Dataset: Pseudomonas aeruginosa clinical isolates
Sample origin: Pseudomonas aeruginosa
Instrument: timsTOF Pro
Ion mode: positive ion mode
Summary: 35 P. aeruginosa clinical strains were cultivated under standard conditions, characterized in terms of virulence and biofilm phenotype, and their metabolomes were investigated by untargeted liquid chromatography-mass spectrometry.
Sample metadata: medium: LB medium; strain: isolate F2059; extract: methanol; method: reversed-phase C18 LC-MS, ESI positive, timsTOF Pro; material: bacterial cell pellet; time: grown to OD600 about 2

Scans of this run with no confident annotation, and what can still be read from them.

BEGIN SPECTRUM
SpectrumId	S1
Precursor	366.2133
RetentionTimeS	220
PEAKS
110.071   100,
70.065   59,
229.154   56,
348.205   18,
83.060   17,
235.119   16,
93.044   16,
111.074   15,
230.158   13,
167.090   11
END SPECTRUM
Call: Likely formula C17H27N5O4 ([M+H]+, ion C17H28N5O4+).
Fragment ions: 235.119 C11H15N4O2+; 229.154 C11H21N2O3+; 110.071 C5H8N3+; 93.044 C5H5N2+; 83.060 C4H7N2+; 70.065 C4H8N+
Candidates for C17H27N5O4 [M+H]+, with the chance of each: CC(C)CC(NC(=O)C1CCCN1C(=O)C(N)Cc1cnc[nH]1)C(=O)O (28%); CCC(C)C(NC(=O)C1CCCN1C(=O)C(N)Cc1cnc[nH]1)C(=O)O (17%); not listed (55%)

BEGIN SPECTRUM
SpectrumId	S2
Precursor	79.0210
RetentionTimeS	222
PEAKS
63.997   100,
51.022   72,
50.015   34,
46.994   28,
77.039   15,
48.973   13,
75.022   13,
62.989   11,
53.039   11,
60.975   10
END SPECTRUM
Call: Ion formula probably C2H7OS+. This scan alone may not settle the call.

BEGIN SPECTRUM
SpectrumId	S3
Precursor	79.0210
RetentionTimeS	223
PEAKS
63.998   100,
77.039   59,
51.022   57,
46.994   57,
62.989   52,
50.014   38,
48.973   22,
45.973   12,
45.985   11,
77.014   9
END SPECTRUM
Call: Ion formula probably C2H7OS+. This scan alone may not settle the call.
Fragment ions: 62.989 CH3OS+ (CH4 lost); 46.994 CH3S+ (CH4O lost)

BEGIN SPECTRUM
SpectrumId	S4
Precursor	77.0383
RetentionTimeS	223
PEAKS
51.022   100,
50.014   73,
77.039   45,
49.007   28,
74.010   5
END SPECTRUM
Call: Ion formula probably C6H5+. This scan alone may not settle the call.
Fragment ions: 77.039 C6H5+ precursor; 51.022 C4H3+ (C2H2 lost); 50.014 C4H2+•; 49.007 C4H+ (C2H4 lost)

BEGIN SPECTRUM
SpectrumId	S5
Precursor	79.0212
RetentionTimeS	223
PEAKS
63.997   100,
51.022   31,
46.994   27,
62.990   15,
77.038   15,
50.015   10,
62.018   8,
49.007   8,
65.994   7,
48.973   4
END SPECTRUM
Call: Likely Dimethyl sulfoxide, C[S+](C)[O-] (C2H6OS, [M+H]+). This scan alone may not settle the call.
Fragment ions: 62.990 CH3OS+ (CH4 lost); 48.973 HOS+ (C2H6 lost); 46.994 CH3S+ (CH4O lost)
Candidates for C2H6OS [M+H]+, with the chance of each: Dimethyl sulfoxide, C[S+](C)[O-] (73%); not listed (27%)

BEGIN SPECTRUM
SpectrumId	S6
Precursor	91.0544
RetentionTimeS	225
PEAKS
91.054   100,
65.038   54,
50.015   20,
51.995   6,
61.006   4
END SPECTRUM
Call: Ion formula probably C7H7+.
Fragment ions: 91.054 C7H7+ precursor; 65.038 C5H5+ (C2H2 lost); 50.015 C4H2+•

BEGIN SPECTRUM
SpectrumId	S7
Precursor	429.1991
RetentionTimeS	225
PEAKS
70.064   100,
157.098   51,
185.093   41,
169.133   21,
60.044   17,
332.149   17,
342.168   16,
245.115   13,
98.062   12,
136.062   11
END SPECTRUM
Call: Ion formula probably C18H29N4O8+. This scan alone may not settle the call.
Fragment ions: 332.149 C16H20N4O4+•; 245.115 C13H15N3O2+•; 185.093 C8H13N2O3+; 169.133 C9H17N2O+; 157.098 C7H13N2O2+; 60.044 C2H6NO+

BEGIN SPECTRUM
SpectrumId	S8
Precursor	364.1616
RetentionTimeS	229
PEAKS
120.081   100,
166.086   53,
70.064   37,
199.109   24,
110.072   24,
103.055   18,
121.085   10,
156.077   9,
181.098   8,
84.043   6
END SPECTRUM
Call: Likely formula C16H21N5O5 ([M+H]+, ion C16H22N5O5+). This scan alone may not settle the call.
Fragment ions: 181.098 C9H13N2O2+; 166.086 C9H12NO2+; 156.077 C6H10N3O2+; 120.081 C8H10N+; 110.072 C5H8N3+; 103.055 C8H7+; 70.064 C4H8N+
Candidates for C16H21N5O5 [M+H]+, with the chance of each: O=C1CCC(C(=O)N2CCCC2C(=O)NC(Cc2cnc[nH]2)C(=O)O)N1 (in silico) (8%); C=C(NC(C)=O)C(=O)N1CCCC1C(=O)NC(Cc1cnc[nH]1)C(=O)O (in silico) (5%); not listed (87%)

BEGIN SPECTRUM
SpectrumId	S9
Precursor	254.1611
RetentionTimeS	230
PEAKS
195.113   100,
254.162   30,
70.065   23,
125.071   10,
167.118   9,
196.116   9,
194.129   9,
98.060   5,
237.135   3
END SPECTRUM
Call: [M+H]+ of C11H19N5O2; a weak lead is Verpacamide A, NC(N)=NCCCC1NC(=O)C2CCCN2C1=O or something close to it.
Fragment ions: 254.162 C11H20N5O2+ precursor; 195.113 C10H15N2O2+ (CH5N3 lost); 194.129 C10H16N3O+ (CH4N2O lost); 167.118 C9H15N2O+ (C2H5N3O lost); 125.071 C6H9N2O+; 98.060 C5H8NO+; 70.065 C4H8N+
Candidates for C11H19N5O2 [M+H]+, with the chance of each: Verpacamide A, NC(N)=NCCCC1NC(=O)C2CCCN2C1=O (59%); not listed (41%)

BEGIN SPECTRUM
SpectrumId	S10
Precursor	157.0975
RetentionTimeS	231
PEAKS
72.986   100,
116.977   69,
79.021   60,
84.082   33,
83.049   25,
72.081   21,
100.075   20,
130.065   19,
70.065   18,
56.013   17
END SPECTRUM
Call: Ion formula probably C7H13N2O2+. Possibly formed in the source. Some main peaks are unassigned, so the spectrum may be mixed.

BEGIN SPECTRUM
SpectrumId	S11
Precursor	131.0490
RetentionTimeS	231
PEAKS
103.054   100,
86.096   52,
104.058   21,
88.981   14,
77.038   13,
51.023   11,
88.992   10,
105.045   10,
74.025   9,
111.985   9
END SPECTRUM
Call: Neutral losses: CO to 103.054. Fragments with one fitting formula: 103.054 C8H7+, 77.038 C6H5+, 51.023 C4H3+.

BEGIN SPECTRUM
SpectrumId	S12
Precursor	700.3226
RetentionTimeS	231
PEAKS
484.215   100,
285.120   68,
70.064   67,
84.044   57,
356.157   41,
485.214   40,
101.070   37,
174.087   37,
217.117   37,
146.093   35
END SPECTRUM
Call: Fragments with one fitting formula: 174.087 C6H12N3O3+.

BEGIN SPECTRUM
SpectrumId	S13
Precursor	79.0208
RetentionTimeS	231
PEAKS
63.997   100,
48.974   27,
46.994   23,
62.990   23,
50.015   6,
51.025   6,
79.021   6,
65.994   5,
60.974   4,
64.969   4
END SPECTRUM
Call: Likely Dimethyl sulfoxide, C[S+](C)[O-] (C2H6OS, [M+H]+). This scan alone may not settle the call.
Fragment ions: 79.021 C2H7OS+ precursor; 62.990 CH3OS+ (CH4 lost); 48.974 HOS+ (C2H6 lost); 46.994 CH3S+ (CH4O lost)
Candidates for C2H6OS [M+H]+, with the chance of each: Dimethyl sulfoxide, C[S+](C)[O-] (73%); not listed (27%)

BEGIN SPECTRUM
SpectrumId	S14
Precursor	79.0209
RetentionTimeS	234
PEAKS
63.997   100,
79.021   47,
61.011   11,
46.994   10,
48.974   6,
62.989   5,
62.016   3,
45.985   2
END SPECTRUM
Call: Likely Dimethyl sulfoxide, C[S+](C)[O-] (C2H6OS, [M+H]+).
Fragment ions: 79.021 C2H7OS+ precursor; 62.989 CH3OS+ (CH4 lost); 61.011 C2H5S+ (H2O lost); 48.974 HOS+ (C2H6 lost)
Candidates for C2H6OS [M+H]+, with the chance of each: Dimethyl sulfoxide, C[S+](C)[O-] (78%); not listed (22%)

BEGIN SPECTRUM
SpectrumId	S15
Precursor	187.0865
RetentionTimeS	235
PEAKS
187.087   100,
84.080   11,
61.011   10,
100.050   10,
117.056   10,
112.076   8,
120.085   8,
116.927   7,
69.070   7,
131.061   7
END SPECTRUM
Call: Ion formula probably C11H11N2O+. This scan alone may not settle the call.

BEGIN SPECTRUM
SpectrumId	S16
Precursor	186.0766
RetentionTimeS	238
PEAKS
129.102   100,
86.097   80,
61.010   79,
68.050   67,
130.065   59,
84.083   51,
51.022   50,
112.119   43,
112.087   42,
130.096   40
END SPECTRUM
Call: Ion formula probably C8H12NO4+. Some main peaks are unassigned, so the spectrum may be mixed.

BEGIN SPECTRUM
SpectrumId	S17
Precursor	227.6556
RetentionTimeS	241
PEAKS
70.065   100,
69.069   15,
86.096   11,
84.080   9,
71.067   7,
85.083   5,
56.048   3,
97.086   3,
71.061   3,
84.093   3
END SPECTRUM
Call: No annotation.

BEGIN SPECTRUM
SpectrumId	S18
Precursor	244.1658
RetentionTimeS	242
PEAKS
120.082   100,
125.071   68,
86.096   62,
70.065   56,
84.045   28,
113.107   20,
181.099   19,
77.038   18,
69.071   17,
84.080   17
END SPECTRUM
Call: Ion formula probably C11H22N3O3+. This ion alone may not settle the call.
Fragment ions: 125.071 C6H9N2O+; 120.082 C8H10N+; 113.107 C6H13N2+; 86.096 C5H12N+; 84.080 C5H10N+; 84.045 C4H6NO+; 77.038 C6H5+; 70.065 C4H8N+

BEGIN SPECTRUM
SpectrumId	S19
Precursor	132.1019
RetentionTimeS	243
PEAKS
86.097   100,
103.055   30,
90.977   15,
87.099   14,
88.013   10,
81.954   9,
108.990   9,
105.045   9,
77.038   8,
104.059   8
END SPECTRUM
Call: Likely formula C6H13NO2 ([M+H]+, ion C6H14NO2+). This scan alone may not settle the call.
Fragment ions: 86.097 C5H12N+ (CH2O2 lost)
Candidates for C6H13NO2 [M+H]+, with the chance of each: Isoleucine, CCC(C)C(N)C(=O)O (30%); Leucine, CC(C)CC(N)C(=O)O (6%); Norleucine, CCCCC(N)C(=O)O (4%); not listed (60%)

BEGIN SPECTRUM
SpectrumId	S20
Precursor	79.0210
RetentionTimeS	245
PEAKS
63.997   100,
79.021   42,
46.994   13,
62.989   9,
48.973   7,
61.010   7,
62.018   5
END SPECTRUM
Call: Likely Dimethyl sulfoxide, C[S+](C)[O-] (C2H6OS, [M+H]+).
Fragment ions: 79.021 C2H7OS+ precursor; 61.010 C2H5S+ (H2O lost); 48.973 HOS+ (C2H6 lost); 46.994 CH3S+ (CH4O lost)
Candidates for C2H6OS [M+H]+, with the chance of each: Dimethyl sulfoxide, C[S+](C)[O-] (78%); not listed (22%)

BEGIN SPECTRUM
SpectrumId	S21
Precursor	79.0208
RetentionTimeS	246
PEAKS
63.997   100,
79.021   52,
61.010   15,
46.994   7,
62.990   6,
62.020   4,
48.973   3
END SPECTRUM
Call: Likely Dimethyl sulfoxide, C[S+](C)[O-] (C2H6OS, [M+H]+).
Fragment ions: 79.021 C2H7OS+ precursor; 62.990 CH3OS+ (CH4 lost); 61.010 C2H5S+ (H2O lost)
Candidates for C2H6OS [M+H]+, with the chance of each: Dimethyl sulfoxide, C[S+](C)[O-] (78%); not listed (22%)

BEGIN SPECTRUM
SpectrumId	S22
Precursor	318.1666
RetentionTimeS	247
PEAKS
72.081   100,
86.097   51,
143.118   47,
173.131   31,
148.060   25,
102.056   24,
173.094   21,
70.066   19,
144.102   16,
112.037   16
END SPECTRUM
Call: Likely formula C13H23N3O6 ([M+H]+, ion C13H24N3O6+). This scan alone may not settle the call.
Fragment ions: 173.094 C10H11N3+•; 148.060 C5H10NO4+; 144.102 C7H14NO2+; 143.118 C7H15N2O+; 102.056 C4H8NO2+; 86.097 C5H12N+; 72.081 C4H10N+; 70.066 C4H8N+

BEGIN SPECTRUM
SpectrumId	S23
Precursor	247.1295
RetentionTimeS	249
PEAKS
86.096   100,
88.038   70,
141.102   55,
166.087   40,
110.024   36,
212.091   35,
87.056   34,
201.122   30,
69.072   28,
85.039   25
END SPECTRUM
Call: [M+H]+ of C10H18N2O5; a weak lead is aspartylleucine, CC(C)CC(NC(=O)C(N)CC(=O)O)C(=O)O or something close to it. Likely class: Carboxylic acids and derivatives.
Fragment ions: 212.091 C10H14NO4+ (H2O + NH3 lost); 166.087 C9H12NO2+ (CH7NO3 lost); 141.102 C7H13N2O+; 110.024 C5H4NO2+; 87.056 C3H7N2O+; 86.096 C5H12N+; 85.039 C3H5N2O+
Candidates for C10H18N2O5 [M+H]+, with the chance of each: aspartylleucine, CC(C)CC(NC(=O)C(N)CC(=O)O)C(=O)O (60%); Asp-Ile, CCC(C)C(NC(=O)C(N)CC(=O)O)C(=O)O (8%); not listed (32%)

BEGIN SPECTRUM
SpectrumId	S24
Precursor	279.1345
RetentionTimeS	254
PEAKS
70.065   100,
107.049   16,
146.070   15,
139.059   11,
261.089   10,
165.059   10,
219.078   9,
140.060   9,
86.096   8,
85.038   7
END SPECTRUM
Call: [M+H]+ of C14H18N2O4; a weak lead is prolyltyrosine, O=C(O)C(Cc1ccc(O)cc1)NC(=O)C1CCCN1 or something close to it. Likely class: Carboxylic acids and derivatives. This scan alone may not settle the call.
Fragment ions: 107.049 C7H7O+; 86.096 C5H12N+; 70.065 C4H8N+
Candidates for C14H18N2O4 [M+H]+, with the chance of each: prolyltyrosine, O=C(O)C(Cc1ccc(O)cc1)NC(=O)C1CCCN1 (57%); not listed (43%)

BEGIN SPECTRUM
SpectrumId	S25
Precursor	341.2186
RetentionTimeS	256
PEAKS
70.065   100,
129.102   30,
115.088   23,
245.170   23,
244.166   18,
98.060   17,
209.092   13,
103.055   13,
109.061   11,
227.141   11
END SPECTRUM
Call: Likely formula C16H28N4O4 ([M+H]+, ion C16H29N4O4+).
Fragment ions: 244.166 C11H22N3O3+ (C5H7NO lost); 209.092 C10H13N2O3+; 129.102 C6H13N2O+; 115.088 C5H11N2O+; 109.061 C2H9N2O3+; 103.055 C8H7+; 98.060 C5H8NO+; 70.065 C4H8N+
Candidates for C16H28N4O4 [M+H]+, with the chance of each: prolylprolyllysine, NCCCCC(NC(=O)C1CCCN1C(=O)C1CCCN1)C(=O)O (32%); Lys-Pro-Pro, NCCCCC(N)C(=O)N1CCCC1C(=O)N1CCCC1C(=O)O (9%); Pro-Lys-Pro, NCCCCC(NC(=O)C1CCCN1)C(=O)N1CCCC1C(=O)O (6%); not listed (53%)

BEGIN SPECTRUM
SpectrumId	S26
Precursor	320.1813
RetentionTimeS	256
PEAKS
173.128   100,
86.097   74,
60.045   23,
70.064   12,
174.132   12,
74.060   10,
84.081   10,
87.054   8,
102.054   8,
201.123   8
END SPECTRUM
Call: Likely formula C13H25N3O6 ([M+H]+, ion C13H26N3O6+).
Fragment ions: 201.123 C9H17N2O3+; 173.128 C8H17N2O2+; 102.054 C4H8NO2+; 86.097 C5H12N+; 84.081 C5H10N+; 74.060 C3H8NO+; 70.064 C4H8N+; 60.045 C2H6NO+
Candidates for C13H25N3O6 [M+H]+, with the chance of each: Ser-Ile-Thr, CCC(C)C(NC(=O)C(N)CO)C(=O)NC(C(=O)O)C(C)O (31%); Ser-Leu-Thr, CC(C)CC(NC(=O)C(N)CO)C(=O)NC(C(=O)O)C(C)O (11%); CCC(C)C(NC(=O)C(N)CO)C(=O)NC(CO)C(=O)OC (in silico) (3%); not listed (55%)

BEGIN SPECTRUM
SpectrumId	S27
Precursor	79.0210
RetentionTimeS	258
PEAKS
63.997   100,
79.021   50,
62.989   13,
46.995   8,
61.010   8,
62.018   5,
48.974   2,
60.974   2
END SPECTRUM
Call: Likely Dimethyl sulfoxide, C[S+](C)[O-] (C2H6OS, [M+H]+).
Fragment ions: 79.021 C2H7OS+ precursor; 62.989 CH3OS+ (CH4 lost); 61.010 C2H5S+ (H2O lost); 46.995 CH3S+ (CH4O lost)
Candidates for C2H6OS [M+H]+, with the chance of each: Dimethyl sulfoxide, C[S+](C)[O-] (78%); not listed (22%)

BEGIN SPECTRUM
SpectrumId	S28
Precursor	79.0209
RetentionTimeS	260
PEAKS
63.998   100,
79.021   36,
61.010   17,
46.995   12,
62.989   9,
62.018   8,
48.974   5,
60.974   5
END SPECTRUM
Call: Likely Dimethyl sulfoxide, C[S+](C)[O-] (C2H6OS, [M+H]+).
Fragment ions: 79.021 C2H7OS+ precursor; 62.989 CH3OS+ (CH4 lost); 61.010 C2H5S+ (H2O lost); 48.974 HOS+ (C2H6 lost); 46.995 CH3S+ (CH4O lost)
Candidates for C2H6OS [M+H]+, with the chance of each: Dimethyl sulfoxide, C[S+](C)[O-] (78%); not listed (22%)

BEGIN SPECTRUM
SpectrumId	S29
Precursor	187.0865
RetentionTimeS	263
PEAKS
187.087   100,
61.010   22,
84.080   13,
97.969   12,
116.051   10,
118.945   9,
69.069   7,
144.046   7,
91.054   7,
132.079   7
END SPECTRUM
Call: Ion formula probably C11H11N2O+.

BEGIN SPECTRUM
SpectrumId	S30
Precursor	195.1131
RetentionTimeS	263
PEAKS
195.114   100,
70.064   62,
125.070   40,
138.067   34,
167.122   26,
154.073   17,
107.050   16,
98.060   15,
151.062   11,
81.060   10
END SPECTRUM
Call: Likely formula C10H14N2O2 ([M+H]+, ion C10H15N2O2+). Likely class: Carboxylic acids and derivatives.
Fragment ions: 195.114 C10H15N2O2+ precursor; 151.062 C8H9NO2+•; 138.067 C8H10O2+•; 125.070 C6H9N2O+ (C4H6O lost); 107.050 C7H7O+ (C3H8N2O lost); 98.060 C5H8NO+ (C5H7NO lost); 70.064 C4H8N+
Candidates for C10H14N2O2 [M+H]+, with the chance of each: O=C1C2CCCN2C(=O)C2CCCN12 (31%); not listed (69%)
